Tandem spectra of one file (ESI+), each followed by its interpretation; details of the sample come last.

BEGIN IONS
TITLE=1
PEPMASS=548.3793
548.3768 30 C28H54NO9+ (precursor)
531.3513 37 C28H51O9+ loss of NH3
513.3411 100 C28H49O8+ loss of H2O + NH3
427.2678 21
343.2468 12 C19H35O5+
257.1744 23 C14H25O4+
239.1633 2
171.1009 7 C9H15O3+
END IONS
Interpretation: Likely formula C28H50O9 ([M+NH4]+, ion C28H54NO9+). (p = 0.83). tR 0.7 min.

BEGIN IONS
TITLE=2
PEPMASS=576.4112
576.4078 44 C30H58NO9+ (precursor)
559.3829 39 C30H55O9+ loss of NH3
541.3725 100 C30H53O8+ loss of H2O + NH3
455.3006 19
371.2765 4
343.2466 7 C19H35O5+
285.2051 13 C16H29O4+
257.1739 11 C14H25O4+
199.1315 4
171.1010 4
162.1115 6 C7H16NO3+
END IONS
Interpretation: Best ion formula, uncertain: C30H58NO9+. This spectrum alone may not be enough to confirm it. (p = 0.53). tR 0.7 min.

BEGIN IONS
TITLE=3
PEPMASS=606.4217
606.4193 33 C31H60NO10+ (precursor)
589.3914 7 C31H57O10+ loss of NH3
571.3823 100 C31H55O9+ loss of H2O + NH3
513.3421 21 C28H49O8+ loss of C3H11NO2
485.3091 15
427.2687 6
343.2469 7 C19H35O5+
315.2161 17 C17H31O5+
257.1740 6 C14H25O4+
229.1424 3
171.1015 5 C9H15O3+
END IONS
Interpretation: Likely formula C31H56O10 ([M+NH4]+, ion C31H60NO10+). (p = 0.74). tR 0.8 min.

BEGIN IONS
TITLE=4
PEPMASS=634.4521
634.4490 56 C33H64NO10+ (precursor)
617.4232 33 C33H61O10+ loss of NH3
617.1775 10
599.4133 100 C33H59O9+ loss of H2O + NH3
513.3412 57
427.2690 10
343.2469 30 C19H35O5+
257.1745 12 C14H25O4+
171.1012 5 C9H15O3+
END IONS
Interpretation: Likely formula C33H60O10 ([M+NH4]+, ion C33H64NO10+). (p = 0.73). tR 1.2 min.
Candidates for C33H60O10 [M+NH4]+, with the chance of each: CC(C)(CO)COC(=O)CCCCCCCC(=O)OCC(C)(C)COC(=O)CCCCCCCC(=O)OCC(C)(C)CO (in silico) 0.17; other 0.83

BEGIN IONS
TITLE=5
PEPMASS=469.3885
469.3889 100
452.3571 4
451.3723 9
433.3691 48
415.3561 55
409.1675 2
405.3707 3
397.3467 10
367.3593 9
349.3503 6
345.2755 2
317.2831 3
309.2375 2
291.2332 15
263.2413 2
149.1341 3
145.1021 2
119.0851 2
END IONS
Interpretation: Losses from the precursor: 2 H2O to 433.3691, 3 H2O to 415.3561. Ranked ion formulas (unconfirmed): C28H53O5+, score 0.58. Top candidate: [M+H]+ of C28H52O5. If C28H53O5+: fragments: 433.3691 C28H49O3+, 415.3561 C28H47O2+, 405.3707 C27H49O2+, 397.3467 C28H45O+, 119.0851 C9H11+. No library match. tR 1.3 min.

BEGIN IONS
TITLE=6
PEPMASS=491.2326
491.2325 31 C23H41O7P2+ (precursor)
435.1688 100 C19H33O7P2+ loss of C4H8
417.1588 3
379.1074 11 C15H25O7P2+
239.1623 4
229.0023 46 C5H11O6P2+
211.1307 6
183.0415 20
165.0307 11 C5H10O4P+
147.0196 3
117.0102 4
END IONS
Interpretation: Best ion formula, uncertain: C23H41O7P2+. Likely class: Benzene and substituted derivatives. (p = 0.59). tR 1.7 min.

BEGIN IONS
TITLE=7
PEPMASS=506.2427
506.2434 24 C23H42NO7P2+ (precursor)
489.2164 89 C23H39O7P2+ loss of NH3
433.1543 69 C19H31O7P2+ loss of C4H11N
377.0914 100 C15H23O7P2+
335.1781 4 C19H28O3P+
321.0284 37 C11H15O7P2+
279.1147 3
241.0622 2
223.0514 2
147.0201 9 C5H8O3P+
END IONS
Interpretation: Likely formula C23H38O7P2 ([M+NH4]+, ion C23H42NO7P2+). (p = 0.81). tR 2.0 min.
Candidates for C23H38O7P2 [M+NH4]+, with the chance of each: CC(C)(C)c1cc(C(C)(C)C)c(OP2OCC3(CO2)COP(=O)(O)OC3)c(C(C)(C)C)c1 (in silico) 0.18; other 0.82

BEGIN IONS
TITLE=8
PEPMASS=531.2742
531.2726 100 C33H39O6+ (precursor)
514.3455 8
411.1770 6
397.1984 7
307.1176 5 C16H19O6+
279.1251 1
263.1277 5 C15H19O4+
243.1001 2
237.1657 1
235.1464 2
133.0650 9 C9H9O+
119.0855 52 C9H11+
117.0704 1
END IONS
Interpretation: Best ion formula, uncertain: C33H39O6+. Another ion of the same compound would help confirm this. (p = 0.86). tR 2.0 min.

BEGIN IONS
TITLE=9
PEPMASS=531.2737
531.2739 100 C33H39O6+ (precursor)
495.3375 2
472.2881 45
471.2821 8
411.1822 8 C24H27O6+
397.2002 7 C24H29O5+
307.1193 4 C16H19O6+
279.1223 2
275.2766 1
263.1284 4 C15H19O4+
261.1101 1
243.0986 2
237.1602 1
235.1465 3
135.0795 1
133.0649 10 C9H9O+
119.0856 52 C9H11+
104.1078 2
END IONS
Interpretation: Best ion formula, uncertain: C33H39O6+. Another ion of the same compound would help confirm this. (p = 0.76). tR 2.2 min.

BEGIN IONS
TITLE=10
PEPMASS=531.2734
531.2720 100 C33H39O6+ (precursor)
514.3228 1
495.3438 4
490.3231 1
472.2949 7
411.1793 6 C24H27O6+
397.2003 8 C24H29O5+
320.1636 1
307.1183 4 C16H19O6+
279.1273 1
263.1288 7 C15H19O4+
243.1046 2
237.1525 1
235.1471 4 C18H19+
177.0953 2
133.0646 10 C9H9O+
119.0854 50 C9H11+
117.0714 1
END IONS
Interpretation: Best ion formula, uncertain: C33H39O6+. Another ion of the same compound would help confirm this. (p = 0.78). tR 2.3 min.

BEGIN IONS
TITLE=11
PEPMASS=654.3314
654.3304 14 C33H54NO8P2+ (precursor)
637.3037 100 C33H51O8P2+ loss of NH3
581.2416 32 C29H43O8P2+ loss of C4H11N
525.1802 12 C25H35O8P2+
469.1187 3
393.0866 4
337.0241 3
END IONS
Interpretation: Likely formula C33H50O8P2 ([M+NH4]+, ion C33H54NO8P2+). (p = 0.78). tR 2.5 min.
Candidates for C33H50O8P2 [M+NH4]+, with the chance of each: CC(C)(C)c1ccc(OP2(=O)OCC3(CO2)COP(=O)(Oc2ccc(C(C)(C)C)cc2C(C)(C)C)OC3)c(C(C)(C)C)c1 0.60; other 0.40

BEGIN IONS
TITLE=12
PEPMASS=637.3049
637.3051 100 C33H51O8P2+ (precursor)
581.2425 49 C29H43O8P2+ loss of C4H8
525.1799 14 C25H35O8P2+
469.1154 2 C21H27O8P2+
393.0860 4 C15H23O8P2+
337.0244 4
END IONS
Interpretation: Best ion formula, uncertain: C33H51O8P2+. Another ion of the same compound would help confirm this. (p = 0.76). tR 2.7 min.

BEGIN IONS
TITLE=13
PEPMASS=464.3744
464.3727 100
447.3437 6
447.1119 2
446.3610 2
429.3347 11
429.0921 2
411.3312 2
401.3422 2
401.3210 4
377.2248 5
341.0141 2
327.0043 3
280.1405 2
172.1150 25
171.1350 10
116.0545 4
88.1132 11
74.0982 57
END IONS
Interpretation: Best ion formula, uncertain: C28H50NO4+. A better scan would help confirm this. tR 2.8 min.

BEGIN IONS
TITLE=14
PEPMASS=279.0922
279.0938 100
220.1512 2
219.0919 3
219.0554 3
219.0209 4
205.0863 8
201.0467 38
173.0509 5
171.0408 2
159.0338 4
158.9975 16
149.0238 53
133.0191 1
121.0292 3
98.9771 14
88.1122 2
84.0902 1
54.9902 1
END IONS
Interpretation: Composition C18H16OP+; not identified further. tR 3.0 min.

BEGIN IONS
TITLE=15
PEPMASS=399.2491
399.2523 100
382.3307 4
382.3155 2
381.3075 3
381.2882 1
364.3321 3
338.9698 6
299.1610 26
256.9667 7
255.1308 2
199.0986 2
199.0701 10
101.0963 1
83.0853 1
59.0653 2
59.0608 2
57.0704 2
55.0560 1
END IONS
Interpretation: [M+H]+ of C18H39O7P: Tri(butoxyethyl)phosphate, CCCCOCCOP(=O)(OCCOCCCC)OCCOCCCC, or an isomer much like it. tR 3.3 min.

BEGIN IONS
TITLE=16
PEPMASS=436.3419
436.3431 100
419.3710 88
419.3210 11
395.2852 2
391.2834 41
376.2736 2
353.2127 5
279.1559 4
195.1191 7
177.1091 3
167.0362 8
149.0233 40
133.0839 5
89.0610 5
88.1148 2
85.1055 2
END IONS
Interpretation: Composition C26H46NO4+; not identified further. A better scan would help confirm this. tR 3.6 min.

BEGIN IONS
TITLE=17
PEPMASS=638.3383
638.3354 17 C33H54NO7P2+ (precursor)
621.3082 100 C33H51O7P2+ loss of NH3
565.2468 27 C29H43O7P2+ loss of C4H11N
509.1842 29 C25H35O7P2+
453.1220 9 C21H27O7P2+
335.1774 8
279.1144 6 C15H20O3P+
271.2061 4 C19H27O+
223.0513 5 C11H12O3P+
END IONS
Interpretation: Best ion formula, uncertain: C33H54NO7P2+. (p = 0.59). tR 4.6 min.
Candidates for C33H50O7P2 [M+NH4]+, with the chance of each: CC(C)(C)c1ccc(OP2OCC3(CO2)COP(=O)(Oc2ccc(C(C)(C)C)cc2C(C)(C)C)OC3)c(C(C)(C)C)c1 0.38; other 0.62

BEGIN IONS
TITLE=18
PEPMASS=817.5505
817.5438 100 C48H73N4O7+ (precursor)
800.5208 10 C48H70N3O7+ loss of NH3
744.4561 20 C44H62N3O7+ loss of C4H11N
688.3949 54 C40H54N3O7+
670.3926 1
632.3336 21 C36H46N3O7+
582.3499 2
576.2689 10 C32H38N3O7+
526.2909 8 C29H40N3O6+
470.2277 7 C25H32N3O6+
364.1842 3
219.1743 16 C15H23O+
179.1058 3 C11H15O2+
163.1113 6 C11H15O+
END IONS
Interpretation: Best ion formula, uncertain: C48H73N4O7+. A better scan would help confirm this. (p = 0.66). tR 5.0 min.

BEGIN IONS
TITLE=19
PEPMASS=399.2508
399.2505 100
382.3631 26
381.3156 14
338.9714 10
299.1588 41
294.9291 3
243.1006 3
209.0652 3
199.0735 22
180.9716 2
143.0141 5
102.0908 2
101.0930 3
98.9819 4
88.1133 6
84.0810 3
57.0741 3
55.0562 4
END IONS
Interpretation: Composition C18H40O7P+; not identified further. tR 5.1 min.

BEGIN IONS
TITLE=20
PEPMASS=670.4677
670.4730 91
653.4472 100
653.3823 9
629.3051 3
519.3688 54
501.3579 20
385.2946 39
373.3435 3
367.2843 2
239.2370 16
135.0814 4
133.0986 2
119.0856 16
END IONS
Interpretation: Fragments with one fitting formula: 119.0856 C9H11+. Ranked ion formulas (unconfirmed): C37H68NO7S+, score 0.16. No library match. tR 5.1 min.

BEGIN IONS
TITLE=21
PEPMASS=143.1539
143.1537 100 C8H19N2+ (precursor)
102.0920 6
101.1080 14 C5H13N2+ loss of C3H6
84.0808 6 C5H10N+ loss of C3H9N
82.9989 1
60.0837 1
60.0531 1
60.0462 1
59.0641 11
END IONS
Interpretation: Likely formula C8H18N2 ([M+H]+, ion C8H19N2+). Likely class: Organonitrogen compounds. (p = 0.87). tR 5.1 min.
Candidates for C8H18N2 [M+H]+, with the chance of each: N,N'-di(propan-2-yl)ethene-1,2-diamine, CC(C)NC=CNC(C)C 0.06; N,N'-di(propan-2-yl)ethanimidamide, CC(=NC(C)C)NC(C)C 0.06; other 0.88

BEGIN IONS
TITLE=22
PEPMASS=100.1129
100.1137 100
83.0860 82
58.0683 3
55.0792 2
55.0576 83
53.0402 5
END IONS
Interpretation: Losses from the precursor: NH3 to 83.0860. Fragments with one fitting formula: 83.0860 C6H11+. No formula scored well. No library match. tR 5.1 min.

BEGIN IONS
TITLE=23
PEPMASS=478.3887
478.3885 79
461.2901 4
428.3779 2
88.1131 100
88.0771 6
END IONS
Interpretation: Best ion formula, uncertain: C29H52NO4+. A better scan would help confirm this. tR 5.3 min.

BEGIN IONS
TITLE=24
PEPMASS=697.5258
697.5242 100 C37H75N2NaO6P+ (precursor)
638.4489 22 C34H66NNaO6P+ loss of C3H9N
638.1556 1
514.4595 12
END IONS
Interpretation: Likely the lipid SM 32:1;O2 (C37H75N2O6P, [M+Na]+). (p = 0.87). tR 5.3 min.

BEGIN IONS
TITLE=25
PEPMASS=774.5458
774.5391 100 C45H77NO7P+ (precursor)
764.5735 1
764.5140 2
758.5735 1
756.5361 2 C45H75NO6P+ loss of H2O
747.5730 4
746.5737 6
633.5205 13
484.2883 3
416.2974 1
414.2753 14 C22H41NO4P+
388.2614 4
387.2907 6 C25H39O3+
385.2714 1
361.2725 19 C23H37O3+
359.2559 1 C23H35O3+
203.1755 1
184.0721 6 C9H12O4+•
END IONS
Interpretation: Best ion formula, uncertain: C45H77NO7P+. (p = 0.51). tR 6.5 min.

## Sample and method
Species: Homo sapiens
Sample: clinical group: Sudden Infant Death Syndrome; method: positive mode; material: postmortem serum
Project: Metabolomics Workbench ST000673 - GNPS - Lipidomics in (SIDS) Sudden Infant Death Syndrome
